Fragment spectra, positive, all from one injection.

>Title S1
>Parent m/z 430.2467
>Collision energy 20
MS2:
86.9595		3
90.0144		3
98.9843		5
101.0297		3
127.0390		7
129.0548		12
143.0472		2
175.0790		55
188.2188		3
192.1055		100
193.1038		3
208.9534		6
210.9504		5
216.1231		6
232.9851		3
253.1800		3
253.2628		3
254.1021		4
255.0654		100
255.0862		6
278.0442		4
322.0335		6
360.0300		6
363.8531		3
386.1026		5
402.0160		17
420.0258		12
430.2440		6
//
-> Small ions: 129.0548 C6H9O3+, 127.0390 C6H7O3+.

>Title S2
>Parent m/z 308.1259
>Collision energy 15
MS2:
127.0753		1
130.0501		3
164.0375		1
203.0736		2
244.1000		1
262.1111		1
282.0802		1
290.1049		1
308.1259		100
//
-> Small ions: 130.0501 C5H8NO3+, 127.0753 C7H11O2+.

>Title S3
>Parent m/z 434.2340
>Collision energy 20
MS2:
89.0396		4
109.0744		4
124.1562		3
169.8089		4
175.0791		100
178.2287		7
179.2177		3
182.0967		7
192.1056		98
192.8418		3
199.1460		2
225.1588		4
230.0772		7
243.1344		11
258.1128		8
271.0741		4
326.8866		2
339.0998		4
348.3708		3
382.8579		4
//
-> Ion formula probably C19H36N3O6S+.
Fragment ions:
- m/z 258.1128 C7H20N3O5S+
- m/z 243.1344 C11H19N2O4+
- m/z 230.0772 C8H12N3O5+
- m/z 192.1056 C8H18NO2S+
- m/z 175.0791 C8H15O2S+

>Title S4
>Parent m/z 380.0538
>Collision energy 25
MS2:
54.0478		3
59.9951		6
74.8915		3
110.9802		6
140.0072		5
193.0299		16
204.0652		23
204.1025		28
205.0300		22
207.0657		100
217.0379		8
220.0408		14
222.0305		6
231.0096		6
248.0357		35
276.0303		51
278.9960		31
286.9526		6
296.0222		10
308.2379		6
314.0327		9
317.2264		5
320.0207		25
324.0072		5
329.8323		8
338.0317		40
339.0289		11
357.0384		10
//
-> Ion formula probably C13H17N3NaO5P2+.
Fragment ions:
- m/z 338.0317 C12H15NNaO5P2+ loss of CH2N2
- m/z 314.0327 C10H15NNaO5P2+ loss of C3H2N2
- m/z 296.0222 C10H13NNaO4P2+ loss of C3H4N2O
- m/z 204.1025 C12H14NO2+

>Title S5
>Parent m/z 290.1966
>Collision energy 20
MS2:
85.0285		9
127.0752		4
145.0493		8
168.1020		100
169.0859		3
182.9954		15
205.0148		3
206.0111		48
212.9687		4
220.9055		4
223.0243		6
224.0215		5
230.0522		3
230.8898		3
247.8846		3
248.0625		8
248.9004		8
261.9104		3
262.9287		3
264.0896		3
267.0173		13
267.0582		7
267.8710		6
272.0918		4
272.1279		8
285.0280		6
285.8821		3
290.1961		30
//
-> Ion formula probably C14H28NO5+. The call may need more than this one scan.

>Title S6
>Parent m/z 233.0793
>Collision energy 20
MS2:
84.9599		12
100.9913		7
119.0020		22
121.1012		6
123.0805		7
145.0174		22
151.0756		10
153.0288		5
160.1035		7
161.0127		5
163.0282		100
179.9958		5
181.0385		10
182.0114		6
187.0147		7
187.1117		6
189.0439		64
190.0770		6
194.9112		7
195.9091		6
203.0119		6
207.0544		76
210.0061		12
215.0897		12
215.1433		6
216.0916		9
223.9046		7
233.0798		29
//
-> Ion formula probably C11H14NaO4+. Possibly formed in the source. Some main peaks are unassigned, so the spectrum may be mixed.

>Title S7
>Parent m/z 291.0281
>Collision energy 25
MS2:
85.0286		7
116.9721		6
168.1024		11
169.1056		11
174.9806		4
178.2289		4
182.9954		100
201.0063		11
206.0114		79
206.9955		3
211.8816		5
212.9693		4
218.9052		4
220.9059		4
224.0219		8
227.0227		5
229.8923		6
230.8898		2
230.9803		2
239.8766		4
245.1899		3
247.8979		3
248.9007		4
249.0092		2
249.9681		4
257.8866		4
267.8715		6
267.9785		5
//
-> Formula candidates: C12H8ClN4O3+, score 0.29. Small ions: 85.0286 C4H5O2+.

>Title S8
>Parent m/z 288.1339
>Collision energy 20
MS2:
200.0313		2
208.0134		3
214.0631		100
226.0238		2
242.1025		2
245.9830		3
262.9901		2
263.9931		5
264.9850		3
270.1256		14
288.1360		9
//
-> Formula candidates: C15H18N3O3+, score 0.18.

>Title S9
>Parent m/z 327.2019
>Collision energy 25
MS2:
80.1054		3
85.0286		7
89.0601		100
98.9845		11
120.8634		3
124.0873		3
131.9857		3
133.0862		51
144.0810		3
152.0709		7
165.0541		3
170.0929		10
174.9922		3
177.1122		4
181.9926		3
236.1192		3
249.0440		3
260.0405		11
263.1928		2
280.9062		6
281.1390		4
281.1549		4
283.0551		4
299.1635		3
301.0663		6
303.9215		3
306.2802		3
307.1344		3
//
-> Likely heptaethylene glycol, OCCOCCOCCOCCOCCOCCOCCO (C14H30O8, [M+H]+). Class: Organooxygen compounds.
Structure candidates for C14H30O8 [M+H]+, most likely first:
- heptaethylene glycol, OCCOCCOCCOCCOCCOCCOCCO (0.78)
- other (0.22)
Fragment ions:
- m/z 133.0862 C6H13O3+
- m/z 89.0601 C4H9O2+
- m/z 85.0286 C4H5O2+

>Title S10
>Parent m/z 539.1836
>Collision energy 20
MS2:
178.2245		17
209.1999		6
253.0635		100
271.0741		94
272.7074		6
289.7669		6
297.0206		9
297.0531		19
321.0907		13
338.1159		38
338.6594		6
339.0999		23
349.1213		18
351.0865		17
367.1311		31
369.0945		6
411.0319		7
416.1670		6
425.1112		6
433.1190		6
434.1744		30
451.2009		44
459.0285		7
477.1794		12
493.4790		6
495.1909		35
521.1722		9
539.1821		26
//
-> Formula candidates: C26H32N2NaO7S+, score 0.09.

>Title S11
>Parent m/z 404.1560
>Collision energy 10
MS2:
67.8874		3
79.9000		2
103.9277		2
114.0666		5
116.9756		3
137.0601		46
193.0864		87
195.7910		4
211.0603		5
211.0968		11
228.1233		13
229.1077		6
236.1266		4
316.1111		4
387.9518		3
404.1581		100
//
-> Ion formula probably C17H26NO10+.
Fragment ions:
- m/z 404.1581 precursor
- m/z 229.1077 C11H17O5+
- m/z 228.1233 C11H18NO4+
- m/z 211.0968 C11H15O4+
- m/z 211.0603 C10H11O5+
- m/z 193.0864 C11H13O3+
- m/z 137.0601 C8H9O2+

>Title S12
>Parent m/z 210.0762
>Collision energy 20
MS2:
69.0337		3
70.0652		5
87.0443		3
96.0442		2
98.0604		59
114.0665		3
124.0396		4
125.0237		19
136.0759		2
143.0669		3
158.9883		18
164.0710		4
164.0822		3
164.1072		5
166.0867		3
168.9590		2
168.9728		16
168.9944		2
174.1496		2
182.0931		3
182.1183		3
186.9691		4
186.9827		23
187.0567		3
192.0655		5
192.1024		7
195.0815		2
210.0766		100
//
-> Likely formula C10H11NO4 ([M+H]+, ion C10H12NO4+).
Fragment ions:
- m/z 210.0766 precursor
- m/z 192.0655 C10H10NO3+ loss of H2O
- m/z 166.0867 C9H12NO2+ loss of CO2
- m/z 164.0710 C9H10NO2+ loss of CH2O2
- m/z 136.0759 C8H10NO+ loss of C2H2O3
- m/z 125.0237 C6H5O3+ loss of C4H7NO
- m/z 124.0396 C6H6NO2+ loss of C4H6O2
- m/z 98.0604 C5H8NO+
- m/z 87.0443 C4H7O2+
- m/z 70.0652 C4H8N+
- m/z 69.0337 C4H5O+

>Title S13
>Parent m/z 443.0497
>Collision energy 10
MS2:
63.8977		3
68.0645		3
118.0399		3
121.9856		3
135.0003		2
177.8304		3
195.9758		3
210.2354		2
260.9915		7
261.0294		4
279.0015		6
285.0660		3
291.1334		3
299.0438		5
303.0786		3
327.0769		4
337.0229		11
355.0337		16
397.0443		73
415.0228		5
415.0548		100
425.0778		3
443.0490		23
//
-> Likely metal adduct ion. This scan alone may not settle the call.

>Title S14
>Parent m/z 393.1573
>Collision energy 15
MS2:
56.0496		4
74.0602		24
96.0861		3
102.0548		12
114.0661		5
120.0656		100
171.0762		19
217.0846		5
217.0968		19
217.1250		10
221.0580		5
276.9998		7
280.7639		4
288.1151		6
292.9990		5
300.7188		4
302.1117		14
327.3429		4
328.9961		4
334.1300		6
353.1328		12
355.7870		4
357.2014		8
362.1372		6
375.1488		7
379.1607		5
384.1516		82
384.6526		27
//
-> Small ions: 171.0762 C7H11N2O3+, 120.0656 C4H10NO3+, 114.0661 C4H8N3O+, 102.0548 C4H8NO2+, 74.0602 C3H8NO+.

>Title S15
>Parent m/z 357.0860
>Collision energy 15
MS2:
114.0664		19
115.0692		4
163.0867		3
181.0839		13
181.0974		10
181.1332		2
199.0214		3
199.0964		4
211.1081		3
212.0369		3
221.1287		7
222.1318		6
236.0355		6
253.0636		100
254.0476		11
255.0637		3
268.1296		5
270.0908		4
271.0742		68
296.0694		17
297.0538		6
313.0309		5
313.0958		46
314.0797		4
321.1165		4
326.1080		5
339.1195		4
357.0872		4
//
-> Neutral losses: CO2 to 313.0958. Small ions: 114.0664 C4H8N3O+.

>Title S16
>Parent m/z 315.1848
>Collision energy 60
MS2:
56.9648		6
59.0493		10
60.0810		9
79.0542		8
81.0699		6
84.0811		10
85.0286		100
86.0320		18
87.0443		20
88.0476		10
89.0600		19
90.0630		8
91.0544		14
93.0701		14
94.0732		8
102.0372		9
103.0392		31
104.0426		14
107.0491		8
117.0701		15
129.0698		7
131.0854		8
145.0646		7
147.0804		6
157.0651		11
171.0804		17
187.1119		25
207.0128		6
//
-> Small ions: 131.0854 C10H11+, 129.0698 C10H9+, 117.0701 C9H9+, 107.0491 C7H7O+, 103.0392 C4H7O3+, 93.0701 C7H9+, 91.0544 C7H7+, 89.0600 C4H9O2+, 87.0443 C4H7O2+, 85.0286 C4H5O2+, 84.0811 C5H10N+, 81.0699 C6H9+, 79.0542 C6H7+, 60.0810 C3H10N+, 59.0493 C3H7O+.

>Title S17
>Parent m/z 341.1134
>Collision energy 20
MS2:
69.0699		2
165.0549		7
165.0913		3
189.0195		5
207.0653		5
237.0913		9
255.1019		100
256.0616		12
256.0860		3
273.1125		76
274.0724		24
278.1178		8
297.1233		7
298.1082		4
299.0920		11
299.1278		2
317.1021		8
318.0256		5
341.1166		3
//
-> Formula candidates: C18H17N2O5+, score 0.66. The first would be C18H16N2O5 as [M+H]+. If C18H17N2O5+: main product ions: 299.0920 C17H15O5+, 297.1233 C17H17N2O3+, 274.0724 C14H12NO5+, 273.1125 C16H17O4+, 256.0616 C14H10NO4+, 255.1019 C16H15O3+, 237.0913 C16H13O2+, 207.0653 C11H11O4+, 165.0549 C9H9O3+.

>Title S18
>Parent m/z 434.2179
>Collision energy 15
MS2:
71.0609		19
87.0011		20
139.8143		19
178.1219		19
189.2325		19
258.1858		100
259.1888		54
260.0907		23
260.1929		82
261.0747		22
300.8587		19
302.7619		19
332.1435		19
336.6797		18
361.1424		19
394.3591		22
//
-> Ion formula probably C23H32NO7+. Some main peaks are unassigned, so the spectrum may be mixed.

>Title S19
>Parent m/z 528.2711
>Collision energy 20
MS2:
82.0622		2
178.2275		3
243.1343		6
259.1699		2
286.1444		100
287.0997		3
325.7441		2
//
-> Ion formula probably C28H38N3O7+.
Fragment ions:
- m/z 286.1444 C17H20NO3+
- m/z 243.1343 C11H19N2O4+

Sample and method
Study organism: Homo sapiens
Project: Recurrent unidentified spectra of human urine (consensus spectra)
